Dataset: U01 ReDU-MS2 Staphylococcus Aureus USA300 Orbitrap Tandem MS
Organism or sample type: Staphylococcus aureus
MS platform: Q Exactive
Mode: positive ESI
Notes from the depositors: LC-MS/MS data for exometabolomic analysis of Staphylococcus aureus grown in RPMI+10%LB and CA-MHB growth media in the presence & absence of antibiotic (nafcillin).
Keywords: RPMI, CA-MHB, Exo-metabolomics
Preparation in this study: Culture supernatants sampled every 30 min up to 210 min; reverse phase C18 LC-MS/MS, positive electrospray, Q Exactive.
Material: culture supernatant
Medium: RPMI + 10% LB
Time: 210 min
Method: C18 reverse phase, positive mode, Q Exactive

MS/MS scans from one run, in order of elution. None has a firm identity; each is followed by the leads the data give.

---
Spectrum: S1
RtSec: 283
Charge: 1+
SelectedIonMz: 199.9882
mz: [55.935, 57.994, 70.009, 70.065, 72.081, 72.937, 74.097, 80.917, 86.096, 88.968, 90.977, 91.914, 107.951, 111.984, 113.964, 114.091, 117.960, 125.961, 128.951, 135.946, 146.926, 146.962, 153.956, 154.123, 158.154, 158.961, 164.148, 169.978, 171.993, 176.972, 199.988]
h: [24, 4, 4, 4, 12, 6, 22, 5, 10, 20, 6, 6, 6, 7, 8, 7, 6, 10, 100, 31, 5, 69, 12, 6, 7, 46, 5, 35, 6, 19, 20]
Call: Likely iron adduct ion: FeC5H8N2O3+. Confidence 0.93.

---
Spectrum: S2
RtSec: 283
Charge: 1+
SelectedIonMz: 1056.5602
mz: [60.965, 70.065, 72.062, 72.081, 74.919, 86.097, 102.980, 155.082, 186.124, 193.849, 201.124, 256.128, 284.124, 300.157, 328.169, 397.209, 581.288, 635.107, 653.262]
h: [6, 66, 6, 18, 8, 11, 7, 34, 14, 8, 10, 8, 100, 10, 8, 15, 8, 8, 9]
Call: By mass alone: 155.082 C7H11N2O2+, 86.097 C5H12N+, 72.081 C4H10N+, 70.065 C4H8N+. Commonly read as 70.065 (proline immonium), though other structures fit. No confident formula. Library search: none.

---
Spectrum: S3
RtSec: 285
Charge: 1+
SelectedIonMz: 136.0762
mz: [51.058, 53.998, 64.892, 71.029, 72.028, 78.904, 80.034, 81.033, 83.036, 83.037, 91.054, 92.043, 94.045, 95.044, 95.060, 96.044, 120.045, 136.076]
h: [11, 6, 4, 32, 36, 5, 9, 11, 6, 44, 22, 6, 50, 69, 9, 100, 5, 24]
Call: Composition C8H10NO+; not identified further.

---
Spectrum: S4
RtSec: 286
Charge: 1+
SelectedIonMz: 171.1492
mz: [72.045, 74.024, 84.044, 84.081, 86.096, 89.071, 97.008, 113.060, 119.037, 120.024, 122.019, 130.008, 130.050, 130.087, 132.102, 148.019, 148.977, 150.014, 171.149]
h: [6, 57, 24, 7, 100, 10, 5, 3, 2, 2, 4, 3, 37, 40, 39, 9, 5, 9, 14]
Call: Ion formula probably C9H19N2O+. Possibly formed in the source. Some main peaks are unassigned, so the spectrum may be mixed.

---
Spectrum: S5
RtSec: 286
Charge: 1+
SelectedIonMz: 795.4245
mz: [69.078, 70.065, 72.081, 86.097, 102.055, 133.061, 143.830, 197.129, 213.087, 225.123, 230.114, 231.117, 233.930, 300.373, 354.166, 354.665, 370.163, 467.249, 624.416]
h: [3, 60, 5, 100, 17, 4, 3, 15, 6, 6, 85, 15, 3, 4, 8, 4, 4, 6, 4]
ion: [null, "C4H8N+", "C4H10N+", "C5H12N+", "C4H8NO2+", "C4H9N2O3+", null, "C10H17N2O2+", "C9H13N2O4+", "C11H17N2O3+", "C9H16N3O4+", null, null, null, null, null, null, "C21H39O11+", null]
Call: Likely formula C36H58N8O12 ([M+H]+, ion C36H59N8O12+). Confidence 0.88.

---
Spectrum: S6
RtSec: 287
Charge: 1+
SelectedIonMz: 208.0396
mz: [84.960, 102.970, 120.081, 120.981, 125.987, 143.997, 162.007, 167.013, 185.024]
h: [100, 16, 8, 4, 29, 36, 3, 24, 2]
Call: Likely calcium adduct ion: CaC7H10N3O2+. Confidence 0.60.

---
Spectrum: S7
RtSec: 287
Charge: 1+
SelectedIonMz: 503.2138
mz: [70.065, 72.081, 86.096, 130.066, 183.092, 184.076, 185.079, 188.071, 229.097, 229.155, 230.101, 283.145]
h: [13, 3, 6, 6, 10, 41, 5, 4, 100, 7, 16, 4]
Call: By mass alone: 130.066 C9H8N+, 86.096 C5H12N+, 70.065 C4H8N+. Formula candidates: C24H31N4O8+, score 0.31. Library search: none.

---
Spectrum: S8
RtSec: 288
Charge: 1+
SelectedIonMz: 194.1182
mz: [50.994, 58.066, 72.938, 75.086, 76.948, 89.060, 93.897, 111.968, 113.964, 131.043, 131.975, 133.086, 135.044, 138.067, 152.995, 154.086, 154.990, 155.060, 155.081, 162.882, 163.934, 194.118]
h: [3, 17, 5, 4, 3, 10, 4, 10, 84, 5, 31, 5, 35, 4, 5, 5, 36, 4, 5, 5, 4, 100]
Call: Likely formula C11H15NO2 ([M+H]+, ion C11H16NO2+).

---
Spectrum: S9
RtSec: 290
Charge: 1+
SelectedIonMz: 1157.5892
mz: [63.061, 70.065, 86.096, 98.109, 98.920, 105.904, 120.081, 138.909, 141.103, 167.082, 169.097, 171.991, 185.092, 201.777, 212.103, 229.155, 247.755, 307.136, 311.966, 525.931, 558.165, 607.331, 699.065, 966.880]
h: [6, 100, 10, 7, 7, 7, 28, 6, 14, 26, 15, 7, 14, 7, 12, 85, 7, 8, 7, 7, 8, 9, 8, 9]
ion: [null, "C4H8N+", "C5H12N+", null, null, null, "C8H10N+", null, "C7H13N2O+", "C8H11N2O2+", "C8H13N2O2+", null, "C8H13N2O3+", null, "C9H14N3O3+", "C11H21N2O3+", null, "C9H19N6O6+", null, null, null, null, null, null]
Call: Ion formula probably C53H81N12O17+. Confidence 0.63.

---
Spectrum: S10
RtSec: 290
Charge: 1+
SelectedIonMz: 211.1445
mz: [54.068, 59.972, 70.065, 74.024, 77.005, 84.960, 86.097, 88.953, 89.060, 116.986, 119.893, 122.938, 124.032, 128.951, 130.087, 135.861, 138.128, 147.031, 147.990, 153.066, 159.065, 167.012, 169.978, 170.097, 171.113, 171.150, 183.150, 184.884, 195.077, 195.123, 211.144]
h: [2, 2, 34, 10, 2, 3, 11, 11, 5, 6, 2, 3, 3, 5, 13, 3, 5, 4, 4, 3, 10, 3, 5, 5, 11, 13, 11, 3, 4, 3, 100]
ion: [null, null, "C4H8N+", "C2H4NO2+", null, null, "C5H12N+", null, null, null, null, null, null, null, "C6H12NO2+ (loss of C5H7N)", null, "C9H16N+ (loss of C2H3NO2)", null, null, "C7H9N2O2+ (loss of C4H10)", null, null, null, null, "C8H15N2O2+ (loss of C3H4)", null, "C10H19N2O+ (loss of CO)", null, null, null, "precursor"]
Call: Tentatively Cyclo(proline-leucine), CC(C)CC1NC(=O)C2CCCN2C1=O or a related isomer (C11H18N2O2, [M+H]+). Class: Carboxylic acids and derivatives. Confidence 0.58.
Candidates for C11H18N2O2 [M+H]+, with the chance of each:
Cyclo(proline-leucine), CC(C)CC1NC(=O)C2CCCN2C1=O, p=0.58
something else, p=0.42

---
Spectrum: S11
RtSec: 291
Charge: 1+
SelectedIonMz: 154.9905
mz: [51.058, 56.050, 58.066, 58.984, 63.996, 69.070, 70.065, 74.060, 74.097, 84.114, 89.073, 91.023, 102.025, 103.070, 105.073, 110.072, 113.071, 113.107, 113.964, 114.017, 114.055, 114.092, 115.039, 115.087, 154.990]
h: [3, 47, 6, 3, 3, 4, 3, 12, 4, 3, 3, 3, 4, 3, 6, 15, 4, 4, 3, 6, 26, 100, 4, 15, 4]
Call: No confident formula. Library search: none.

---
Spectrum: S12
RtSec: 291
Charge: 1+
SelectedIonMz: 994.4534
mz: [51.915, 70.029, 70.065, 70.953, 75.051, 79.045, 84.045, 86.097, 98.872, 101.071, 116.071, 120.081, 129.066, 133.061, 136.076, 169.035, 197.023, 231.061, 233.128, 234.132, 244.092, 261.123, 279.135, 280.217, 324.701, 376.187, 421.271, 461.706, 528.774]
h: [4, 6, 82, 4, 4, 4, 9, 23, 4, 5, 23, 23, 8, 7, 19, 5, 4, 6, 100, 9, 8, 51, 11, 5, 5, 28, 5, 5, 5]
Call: By mass alone: 136.076 C8H10NO+, 129.066 C5H9N2O2+, 120.081 C8H10N+, 116.071 C5H10NO2+, 101.071 C4H9N2O+, 86.097 C5H12N+, 84.045 C4H6NO+, 70.065 C4H8N+, 70.029 C3H4NO+. Commonly read as 136.076 (tyrosine immonium), 120.081 (phenylalanine immonium), 86.097 (leucine or isoleucine immonium), though other structures fit. No confident formula. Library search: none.

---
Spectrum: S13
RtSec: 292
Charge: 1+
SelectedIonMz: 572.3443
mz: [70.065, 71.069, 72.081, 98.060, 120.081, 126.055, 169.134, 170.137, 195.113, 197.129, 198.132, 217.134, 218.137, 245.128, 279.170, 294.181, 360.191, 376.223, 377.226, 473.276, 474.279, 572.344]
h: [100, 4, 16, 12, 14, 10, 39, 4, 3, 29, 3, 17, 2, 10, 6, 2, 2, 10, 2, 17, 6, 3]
ion: ["C4H8N+", null, "C4H10N+", "C5H8NO+", "C8H10N+", "C6H8NO2+", "C9H17N2O+", null, null, "C10H17N2O2+", null, "C13H17N2O+", null, "C14H17N2O2+", "C15H23N2O3+", null, null, "C20H30N3O4+", null, "C25H37N4O5+ (loss of C5H9NO)", null, "precursor"]
Call: Tentatively CC(C)CC(NC(=O)C(Cc1ccccc1)NC(=O)C1CCCN1C(=O)C1CCCN1C(=O)C(N)C(C)C)C(=O)O or a related isomer (C30H45N5O6, [M+H]+). Class: Polypeptides. Confidence 0.62.
Candidates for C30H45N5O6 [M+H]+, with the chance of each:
CC(C)CC(NC(=O)C(Cc1ccccc1)NC(=O)C1CCCN1C(=O)C1CCCN1C(=O)C(N)C(C)C)C(=O)O, p=0.62
something else, p=0.38

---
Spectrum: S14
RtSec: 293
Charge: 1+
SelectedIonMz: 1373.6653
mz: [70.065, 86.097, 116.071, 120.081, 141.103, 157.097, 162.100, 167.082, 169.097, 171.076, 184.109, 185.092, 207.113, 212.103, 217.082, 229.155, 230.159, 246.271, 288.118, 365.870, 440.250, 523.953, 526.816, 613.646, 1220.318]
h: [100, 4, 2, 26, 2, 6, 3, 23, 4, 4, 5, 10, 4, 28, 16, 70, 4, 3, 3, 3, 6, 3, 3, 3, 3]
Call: By mass alone: 167.082 C8H11N2O2+, 157.097 C7H13N2O2+, 120.081 C8H10N+, 70.065 C4H8N+. Commonly read as 120.081 (phenylalanine immonium), 70.065 (proline immonium), though other structures fit. No confident formula. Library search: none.

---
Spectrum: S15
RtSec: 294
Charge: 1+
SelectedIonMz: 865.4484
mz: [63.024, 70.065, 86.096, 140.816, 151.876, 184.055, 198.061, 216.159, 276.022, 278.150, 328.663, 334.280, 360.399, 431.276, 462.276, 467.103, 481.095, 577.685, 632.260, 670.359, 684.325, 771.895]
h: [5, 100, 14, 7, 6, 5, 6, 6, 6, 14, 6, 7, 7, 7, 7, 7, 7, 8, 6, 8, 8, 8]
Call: By mass alone: 86.096 C5H12N+, 70.065 C4H8N+. Commonly read as 70.065 (proline immonium), though other structures fit. No confident formula. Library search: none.
